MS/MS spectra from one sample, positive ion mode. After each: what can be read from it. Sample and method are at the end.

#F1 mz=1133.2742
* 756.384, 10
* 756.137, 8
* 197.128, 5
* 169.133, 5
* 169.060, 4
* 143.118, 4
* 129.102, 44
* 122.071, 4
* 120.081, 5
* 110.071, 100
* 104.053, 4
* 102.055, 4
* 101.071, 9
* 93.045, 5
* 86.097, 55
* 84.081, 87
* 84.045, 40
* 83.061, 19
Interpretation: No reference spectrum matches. No confident formula. Low-mass fragments fit 129.102 C6H13N2O+, 110.071 C5H8N3+, 101.071 C4H9N2O+, 86.097 C5H12N+, 84.081 C5H10N+, 84.045 C4H6NO+, 83.061 C4H7N2+. Observed at 6.2 min.

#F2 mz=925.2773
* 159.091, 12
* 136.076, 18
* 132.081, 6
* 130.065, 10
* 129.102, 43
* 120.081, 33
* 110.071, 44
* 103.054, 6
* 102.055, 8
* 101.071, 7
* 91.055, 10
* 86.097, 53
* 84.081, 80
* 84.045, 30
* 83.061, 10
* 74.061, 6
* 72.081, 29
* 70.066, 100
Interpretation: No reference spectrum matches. No confident formula. Low-mass fragments fit 136.076 C8H10NO+, 132.081 C9H10N+, 130.065 C9H8N+, 129.102 C6H13N2O+, 120.081 C8H10N+, 110.071 C5H8N3+, 103.054 C8H7+, 102.055 C4H8NO2+, 101.071 C4H9N2O+, 91.055 C7H7+, 86.097 C5H12N+, 84.081 C5H10N+, 84.045 C4H6NO+, 83.061 C4H7N2+, 74.061 C3H8NO+, 72.081 C4H10N+, 70.066 C4H8N+. Observed at 6.0 min.

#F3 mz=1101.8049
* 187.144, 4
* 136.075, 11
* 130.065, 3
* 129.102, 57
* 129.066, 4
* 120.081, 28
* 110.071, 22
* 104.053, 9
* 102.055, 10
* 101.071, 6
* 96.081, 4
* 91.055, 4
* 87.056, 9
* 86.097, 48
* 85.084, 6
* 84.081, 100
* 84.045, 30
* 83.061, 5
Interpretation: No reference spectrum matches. No confident formula. Low-mass fragments fit 136.075 C8H10NO+, 129.102 C6H13N2O+, 120.081 C8H10N+, 110.071 C5H8N3+, 102.055 C4H8NO2+, 101.071 C4H9N2O+, 87.056 C3H7N2O+, 86.097 C5H12N+, 84.081 C5H10N+, 84.045 C4H6NO+. Observed at 6.1 min.

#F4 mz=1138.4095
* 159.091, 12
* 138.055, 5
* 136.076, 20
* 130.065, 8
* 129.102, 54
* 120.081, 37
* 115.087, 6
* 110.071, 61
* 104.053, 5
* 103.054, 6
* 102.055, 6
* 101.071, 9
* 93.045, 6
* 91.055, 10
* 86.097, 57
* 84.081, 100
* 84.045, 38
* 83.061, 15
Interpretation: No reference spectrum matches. No confident formula. Low-mass fragments fit 138.055 C7H8NO2+, 136.076 C8H10NO+, 130.065 C9H8N+, 129.102 C6H13N2O+, 120.081 C8H10N+, 115.087 C5H11N2O+, 110.071 C5H8N3+, 103.054 C8H7+, 102.055 C4H8NO2+, 101.071 C4H9N2O+, 93.045 C5H5N2+, 91.055 C7H7+, 86.097 C5H12N+, 84.081 C5H10N+, 84.045 C4H6NO+, 83.061 C4H7N2+. Observed at 6.0 min.

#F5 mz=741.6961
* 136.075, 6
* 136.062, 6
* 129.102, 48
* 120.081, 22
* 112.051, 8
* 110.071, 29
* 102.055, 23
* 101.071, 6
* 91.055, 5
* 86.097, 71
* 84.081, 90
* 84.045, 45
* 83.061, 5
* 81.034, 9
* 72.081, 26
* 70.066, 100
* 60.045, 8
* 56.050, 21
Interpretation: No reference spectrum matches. No confident formula. Low-mass fragments fit 136.062 C5H6N5+, 129.102 C6H13N2O+, 120.081 C8H10N+, 112.051 C4H6N3O+, 110.071 C5H8N3+, 102.055 C4H8NO2+, 101.071 C4H9N2O+, 91.055 C7H7+, 86.097 C5H12N+, 84.081 C5H10N+, 84.045 C4H6NO+, 81.034 C5H5O+, 72.081 C4H10N+, 70.066 C4H8N+, 60.045 C2H6NO+, 56.050 C3H6N+. Observed at 6.1 min.

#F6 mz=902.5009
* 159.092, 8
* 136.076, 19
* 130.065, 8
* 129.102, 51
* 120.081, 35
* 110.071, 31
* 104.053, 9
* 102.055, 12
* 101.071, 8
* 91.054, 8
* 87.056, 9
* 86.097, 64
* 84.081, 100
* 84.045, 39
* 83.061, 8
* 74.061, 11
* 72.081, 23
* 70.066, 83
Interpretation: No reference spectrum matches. No confident formula. Low-mass fragments fit 159.092 C10H11N2+, 136.076 C8H10NO+, 130.065 C9H8N+, 129.102 C6H13N2O+, 120.081 C8H10N+, 110.071 C5H8N3+, 102.055 C4H8NO2+, 101.071 C4H9N2O+, 91.054 C7H7+, 87.056 C3H7N2O+, 86.097 C5H12N+, 84.081 C5H10N+, 84.045 C4H6NO+, 83.061 C4H7N2+, 74.061 C3H8NO+, 72.081 C4H10N+, 70.066 C4H8N+. Observed at 6.0 min.

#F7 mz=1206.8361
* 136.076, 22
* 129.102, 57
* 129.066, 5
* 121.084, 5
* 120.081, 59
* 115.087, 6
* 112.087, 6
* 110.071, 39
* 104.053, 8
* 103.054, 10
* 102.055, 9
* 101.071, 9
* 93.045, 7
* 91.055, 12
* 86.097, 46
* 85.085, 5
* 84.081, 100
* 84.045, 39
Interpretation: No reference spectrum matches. No confident formula. Low-mass fragments fit 136.076 C8H10NO+, 129.102 C6H13N2O+, 120.081 C8H10N+, 115.087 C5H11N2O+, 112.087 C5H10N3+, 110.071 C5H8N3+, 103.054 C8H7+, 102.055 C4H8NO2+, 101.071 C4H9N2O+, 93.045 C5H5N2+, 91.055 C7H7+, 86.097 C5H12N+, 84.081 C5H10N+, 84.045 C4H6NO+. Observed at 6.1 min.

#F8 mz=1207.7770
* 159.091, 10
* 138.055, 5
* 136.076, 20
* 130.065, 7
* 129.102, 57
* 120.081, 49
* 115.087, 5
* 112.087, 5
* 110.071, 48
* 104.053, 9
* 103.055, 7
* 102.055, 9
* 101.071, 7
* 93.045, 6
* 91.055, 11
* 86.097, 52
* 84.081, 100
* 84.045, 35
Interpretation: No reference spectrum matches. No confident formula. Low-mass fragments fit 138.055 C7H8NO2+, 136.076 C8H10NO+, 129.102 C6H13N2O+, 120.081 C8H10N+, 115.087 C5H11N2O+, 112.087 C5H10N3+, 110.071 C5H8N3+, 103.055 C8H7+, 102.055 C4H8NO2+, 101.071 C4H9N2O+, 93.045 C5H5N2+, 91.055 C7H7+, 86.097 C5H12N+, 84.081 C5H10N+, 84.045 C4H6NO+. Observed at 5.9 min.

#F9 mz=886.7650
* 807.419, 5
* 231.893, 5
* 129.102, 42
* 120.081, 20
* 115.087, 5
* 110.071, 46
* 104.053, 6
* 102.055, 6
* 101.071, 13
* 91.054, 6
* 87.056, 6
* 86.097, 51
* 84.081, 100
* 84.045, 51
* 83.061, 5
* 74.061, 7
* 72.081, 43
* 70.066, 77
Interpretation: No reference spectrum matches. No confident formula. Low-mass fragments fit 129.102 C6H13N2O+, 120.081 C8H10N+, 115.087 C5H11N2O+, 110.071 C5H8N3+, 102.055 C4H8NO2+, 101.071 C4H9N2O+, 91.054 C7H7+, 87.056 C3H7N2O+, 86.097 C5H12N+, 84.081 C5H10N+, 84.045 C4H6NO+, 83.061 C4H7N2+, 74.061 C3H8NO+, 72.081 C4H10N+, 70.066 C4H8N+. Observed at 6.1 min.

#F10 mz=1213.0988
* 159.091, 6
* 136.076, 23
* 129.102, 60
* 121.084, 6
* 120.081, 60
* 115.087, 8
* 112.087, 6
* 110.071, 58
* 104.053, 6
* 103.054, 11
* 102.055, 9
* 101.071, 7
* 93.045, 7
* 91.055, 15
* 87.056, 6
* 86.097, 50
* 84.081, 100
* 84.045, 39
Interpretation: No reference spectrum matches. No confident formula. Low-mass fragments fit 136.076 C8H10NO+, 129.102 C6H13N2O+, 120.081 C8H10N+, 115.087 C5H11N2O+, 112.087 C5H10N3+, 110.071 C5H8N3+, 103.054 C8H7+, 102.055 C4H8NO2+, 101.071 C4H9N2O+, 93.045 C5H5N2+, 91.055 C7H7+, 87.056 C3H7N2O+, 86.097 C5H12N+, 84.081 C5H10N+, 84.045 C4H6NO+. Observed at 6.0 min.

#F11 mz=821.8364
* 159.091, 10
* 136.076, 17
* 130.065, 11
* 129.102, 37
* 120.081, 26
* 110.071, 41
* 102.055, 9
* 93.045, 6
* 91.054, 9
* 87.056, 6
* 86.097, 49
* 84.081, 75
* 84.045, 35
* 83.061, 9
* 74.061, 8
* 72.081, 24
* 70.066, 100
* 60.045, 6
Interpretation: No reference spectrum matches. No confident formula. Low-mass fragments fit 136.076 C8H10NO+, 130.065 C9H8N+, 129.102 C6H13N2O+, 120.081 C8H10N+, 110.071 C5H8N3+, 102.055 C4H8NO2+, 93.045 C5H5N2+, 91.054 C7H7+, 87.056 C3H7N2O+, 86.097 C5H12N+, 84.081 C5H10N+, 84.045 C4H6NO+, 83.061 C4H7N2+, 74.061 C3H8NO+, 72.081 C4H10N+, 70.066 C4H8N+, 60.045 C2H6NO+. Observed at 6.0 min.

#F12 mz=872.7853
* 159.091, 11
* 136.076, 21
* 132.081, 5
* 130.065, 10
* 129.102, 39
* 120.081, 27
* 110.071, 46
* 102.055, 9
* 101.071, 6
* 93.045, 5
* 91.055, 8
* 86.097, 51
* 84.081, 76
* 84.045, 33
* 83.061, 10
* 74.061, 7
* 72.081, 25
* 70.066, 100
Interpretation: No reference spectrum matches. No confident formula. Low-mass fragments fit 136.076 C8H10NO+, 132.081 C9H10N+, 130.065 C9H8N+, 129.102 C6H13N2O+, 120.081 C8H10N+, 110.071 C5H8N3+, 102.055 C4H8NO2+, 101.071 C4H9N2O+, 93.045 C5H5N2+, 91.055 C7H7+, 86.097 C5H12N+, 84.081 C5H10N+, 84.045 C4H6NO+, 83.061 C4H7N2+, 74.061 C3H8NO+, 72.081 C4H10N+, 70.066 C4H8N+. Observed at 6.0 min.

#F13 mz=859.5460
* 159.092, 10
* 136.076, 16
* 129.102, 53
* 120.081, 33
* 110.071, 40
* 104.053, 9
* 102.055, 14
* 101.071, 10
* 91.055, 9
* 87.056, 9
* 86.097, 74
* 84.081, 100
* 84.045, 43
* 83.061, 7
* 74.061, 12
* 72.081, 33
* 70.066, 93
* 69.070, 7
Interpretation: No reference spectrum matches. No confident formula. Low-mass fragments fit 159.092 C10H11N2+, 136.076 C8H10NO+, 129.102 C6H13N2O+, 120.081 C8H10N+, 110.071 C5H8N3+, 102.055 C4H8NO2+, 101.071 C4H9N2O+, 91.055 C7H7+, 87.056 C3H7N2O+, 86.097 C5H12N+, 84.081 C5H10N+, 84.045 C4H6NO+, 83.061 C4H7N2+, 74.061 C3H8NO+, 72.081 C4H10N+, 70.066 C4H8N+, 69.070 C5H9+. Observed at 6.0 min.

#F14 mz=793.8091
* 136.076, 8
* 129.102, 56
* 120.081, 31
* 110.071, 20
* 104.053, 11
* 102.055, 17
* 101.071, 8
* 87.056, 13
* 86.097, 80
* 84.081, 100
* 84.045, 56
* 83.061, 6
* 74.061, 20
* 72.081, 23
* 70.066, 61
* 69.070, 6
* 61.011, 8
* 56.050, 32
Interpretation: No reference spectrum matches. No confident formula. Low-mass fragments fit 136.076 C8H10NO+, 129.102 C6H13N2O+, 120.081 C8H10N+, 110.071 C5H8N3+, 102.055 C4H8NO2+, 101.071 C4H9N2O+, 87.056 C3H7N2O+, 86.097 C5H12N+, 84.081 C5H10N+, 84.045 C4H6NO+, 83.061 C4H7N2+, 74.061 C3H8NO+, 72.081 C4H10N+, 70.066 C4H8N+, 69.070 C5H9+. Observed at 6.1 min.

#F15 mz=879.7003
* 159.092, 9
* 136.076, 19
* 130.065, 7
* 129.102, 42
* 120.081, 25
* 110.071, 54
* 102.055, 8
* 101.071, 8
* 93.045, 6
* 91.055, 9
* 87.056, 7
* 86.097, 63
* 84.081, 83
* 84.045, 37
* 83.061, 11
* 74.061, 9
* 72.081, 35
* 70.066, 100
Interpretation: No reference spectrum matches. No confident formula. Low-mass fragments fit 159.092 C10H11N2+, 136.076 C8H10NO+, 130.065 C9H8N+, 129.102 C6H13N2O+, 120.081 C8H10N+, 110.071 C5H8N3+, 102.055 C4H8NO2+, 101.071 C4H9N2O+, 93.045 C5H5N2+, 91.055 C7H7+, 87.056 C3H7N2O+, 86.097 C5H12N+, 84.081 C5H10N+, 84.045 C4H6NO+, 83.061 C4H7N2+, 74.061 C3H8NO+, 72.081 C4H10N+, 70.066 C4H8N+. Observed at 6.0 min.

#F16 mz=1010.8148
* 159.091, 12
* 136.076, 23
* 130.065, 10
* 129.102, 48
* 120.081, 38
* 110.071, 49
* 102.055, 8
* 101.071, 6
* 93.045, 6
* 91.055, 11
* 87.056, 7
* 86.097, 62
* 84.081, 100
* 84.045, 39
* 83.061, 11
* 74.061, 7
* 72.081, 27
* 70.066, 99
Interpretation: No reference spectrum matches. No confident formula. Low-mass fragments fit 136.076 C8H10NO+, 130.065 C9H8N+, 129.102 C6H13N2O+, 120.081 C8H10N+, 110.071 C5H8N3+, 102.055 C4H8NO2+, 101.071 C4H9N2O+, 93.045 C5H5N2+, 91.055 C7H7+, 87.056 C3H7N2O+, 86.097 C5H12N+, 84.081 C5H10N+, 84.045 C4H6NO+, 83.061 C4H7N2+, 74.061 C3H8NO+, 72.081 C4H10N+, 70.066 C4H8N+. Observed at 6.0 min.

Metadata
Acquired on: Q Exactive Plus
Preparation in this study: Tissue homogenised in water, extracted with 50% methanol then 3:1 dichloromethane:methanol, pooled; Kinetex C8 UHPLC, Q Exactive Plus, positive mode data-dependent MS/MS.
Run details: run type: pooled QC; method: C8 column, positive mode, Q Exactive Plus
Data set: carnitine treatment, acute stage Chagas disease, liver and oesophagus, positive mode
